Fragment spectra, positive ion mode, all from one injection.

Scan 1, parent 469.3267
ABUNDANT [above 20% of base peak] at m/z 369.276 [C23H38NaO2+ (loss of C5H8O2)] 469.327 [precursor].
LESS ABUNDANT [5-20%] at m/z 89.060.
LOW ABUNDANCE [below 5%] at m/z 133.086.
-> Tentative composition C28H46NaO4+. This spectrum alone may not be enough to confirm it. Estimated probability 0.60. Eluted at 506 s.

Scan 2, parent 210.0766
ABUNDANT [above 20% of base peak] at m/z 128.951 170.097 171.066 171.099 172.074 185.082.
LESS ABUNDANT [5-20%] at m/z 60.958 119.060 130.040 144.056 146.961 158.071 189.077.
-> Fragments with one fitting formula: 171.066 C9H7N4+, 130.040 C7H4N3+, 119.060 C7H7N2+. Eluted at 540 s.

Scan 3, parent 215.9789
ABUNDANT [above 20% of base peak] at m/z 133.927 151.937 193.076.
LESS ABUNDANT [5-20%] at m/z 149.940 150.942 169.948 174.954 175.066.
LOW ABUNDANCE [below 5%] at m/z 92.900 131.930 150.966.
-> Reads as inorganic or metal-containing ion. Estimated probability 0.80. Eluted at 767 s.

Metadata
Species: Ceratotherium simum
Instrument: Q Exactive
Preparation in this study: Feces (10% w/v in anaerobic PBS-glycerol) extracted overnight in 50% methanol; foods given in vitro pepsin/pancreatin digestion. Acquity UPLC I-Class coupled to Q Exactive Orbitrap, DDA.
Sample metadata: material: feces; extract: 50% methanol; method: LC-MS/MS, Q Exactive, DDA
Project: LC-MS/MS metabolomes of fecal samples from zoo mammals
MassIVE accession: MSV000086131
